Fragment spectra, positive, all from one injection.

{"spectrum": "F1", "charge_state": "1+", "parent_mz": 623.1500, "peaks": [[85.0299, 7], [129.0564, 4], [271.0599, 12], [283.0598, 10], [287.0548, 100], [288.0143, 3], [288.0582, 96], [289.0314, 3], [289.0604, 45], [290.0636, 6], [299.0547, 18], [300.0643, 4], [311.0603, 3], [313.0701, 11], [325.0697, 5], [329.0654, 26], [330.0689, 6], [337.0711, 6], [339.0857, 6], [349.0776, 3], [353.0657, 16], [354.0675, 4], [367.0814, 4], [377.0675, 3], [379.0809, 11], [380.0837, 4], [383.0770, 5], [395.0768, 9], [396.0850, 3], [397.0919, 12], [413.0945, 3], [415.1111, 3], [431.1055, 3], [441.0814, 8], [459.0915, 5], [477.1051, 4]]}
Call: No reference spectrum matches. Ranked ion formulas (unconfirmed): C30H27N2O13+, score 0.17. RT = 148 s

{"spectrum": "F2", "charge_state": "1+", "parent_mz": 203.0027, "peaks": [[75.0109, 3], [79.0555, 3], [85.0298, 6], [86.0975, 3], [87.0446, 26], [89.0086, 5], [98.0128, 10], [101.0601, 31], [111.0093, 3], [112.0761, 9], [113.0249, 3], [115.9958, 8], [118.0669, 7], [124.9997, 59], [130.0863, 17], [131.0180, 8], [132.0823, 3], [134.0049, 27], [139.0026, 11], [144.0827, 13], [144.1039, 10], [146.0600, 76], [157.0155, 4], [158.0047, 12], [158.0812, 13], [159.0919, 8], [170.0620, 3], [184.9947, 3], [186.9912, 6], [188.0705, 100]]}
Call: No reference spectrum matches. No formula scored well. RT = 35 s

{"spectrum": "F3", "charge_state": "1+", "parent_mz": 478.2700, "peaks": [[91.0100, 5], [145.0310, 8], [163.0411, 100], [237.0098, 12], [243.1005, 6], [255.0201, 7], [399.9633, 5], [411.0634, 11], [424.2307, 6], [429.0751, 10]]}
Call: Best ion formula, uncertain: C28H36N3O4+. RT = 66 s

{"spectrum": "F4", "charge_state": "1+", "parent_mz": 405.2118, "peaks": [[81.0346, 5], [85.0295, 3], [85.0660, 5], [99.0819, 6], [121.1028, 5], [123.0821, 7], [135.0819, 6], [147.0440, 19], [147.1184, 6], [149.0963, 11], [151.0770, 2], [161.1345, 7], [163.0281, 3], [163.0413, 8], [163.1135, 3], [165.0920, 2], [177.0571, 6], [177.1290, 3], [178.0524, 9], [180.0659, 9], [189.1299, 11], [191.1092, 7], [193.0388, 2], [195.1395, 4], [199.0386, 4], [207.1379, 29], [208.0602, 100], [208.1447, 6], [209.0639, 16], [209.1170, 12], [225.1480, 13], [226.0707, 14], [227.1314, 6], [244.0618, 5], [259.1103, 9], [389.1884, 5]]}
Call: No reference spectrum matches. No formula scored well. Precursor loses C6H12O6 to 225.1480. By mass alone: 149.0963 C10H13O+. RT = 92 s

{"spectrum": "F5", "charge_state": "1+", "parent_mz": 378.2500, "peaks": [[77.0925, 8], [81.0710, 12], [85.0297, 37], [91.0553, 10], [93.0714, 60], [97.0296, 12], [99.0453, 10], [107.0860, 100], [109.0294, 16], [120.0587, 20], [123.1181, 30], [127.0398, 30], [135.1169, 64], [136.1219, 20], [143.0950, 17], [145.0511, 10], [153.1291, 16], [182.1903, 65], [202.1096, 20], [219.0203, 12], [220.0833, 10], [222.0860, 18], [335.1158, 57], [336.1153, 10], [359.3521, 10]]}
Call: Composition C18H36NO7+; not identified further. RT = 147 s

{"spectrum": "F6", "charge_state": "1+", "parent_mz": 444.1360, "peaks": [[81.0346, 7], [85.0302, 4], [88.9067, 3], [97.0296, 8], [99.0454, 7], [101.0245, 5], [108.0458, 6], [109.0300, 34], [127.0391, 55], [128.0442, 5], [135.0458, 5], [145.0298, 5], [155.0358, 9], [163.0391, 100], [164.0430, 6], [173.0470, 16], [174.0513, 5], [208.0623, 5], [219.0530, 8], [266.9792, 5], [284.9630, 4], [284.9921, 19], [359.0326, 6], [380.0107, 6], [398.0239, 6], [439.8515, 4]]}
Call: Likely formula C15H22O14 ([M+NH4]+, ion C15H26NO14+). This scan alone may not settle the call. RT = 53 s.
Peak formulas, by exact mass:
  127.0391: C6H7O3+
  163.0391: C9H7O3+
  173.0470: C10H7NO2+•

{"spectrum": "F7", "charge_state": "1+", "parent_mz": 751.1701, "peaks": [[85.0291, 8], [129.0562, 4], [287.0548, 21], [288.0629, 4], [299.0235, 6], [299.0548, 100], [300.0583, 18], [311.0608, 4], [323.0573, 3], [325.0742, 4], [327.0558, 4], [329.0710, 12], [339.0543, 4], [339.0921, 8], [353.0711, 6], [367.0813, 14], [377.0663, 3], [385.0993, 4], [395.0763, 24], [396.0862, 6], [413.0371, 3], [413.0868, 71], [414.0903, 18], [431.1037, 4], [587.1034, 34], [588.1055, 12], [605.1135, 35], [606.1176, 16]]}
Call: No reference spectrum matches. No formula scored well. Precursor loses C6H10O4 to 605.1135. By mass alone: 85.0291 C4H5O2+. RT = 183 s

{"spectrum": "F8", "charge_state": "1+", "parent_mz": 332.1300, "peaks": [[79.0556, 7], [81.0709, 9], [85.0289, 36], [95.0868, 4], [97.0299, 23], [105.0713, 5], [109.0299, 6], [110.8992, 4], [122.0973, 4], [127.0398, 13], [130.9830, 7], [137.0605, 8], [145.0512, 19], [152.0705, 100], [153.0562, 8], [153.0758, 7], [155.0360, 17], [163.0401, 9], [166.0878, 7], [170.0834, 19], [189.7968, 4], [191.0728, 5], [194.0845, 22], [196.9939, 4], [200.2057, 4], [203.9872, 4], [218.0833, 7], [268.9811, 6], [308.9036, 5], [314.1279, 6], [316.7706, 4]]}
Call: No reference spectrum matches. No formula scored well. By mass alone: 137.0605 C8H9O2+, 127.0398 C6H7O3+, 85.0289 C4H5O2+. RT = 46 s

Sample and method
Source: Zea mays
MS platform: Q-Exactive
Sample: method: Q-Exactive LC-MS/MS; health: healthy
Project: 3D-Maize I
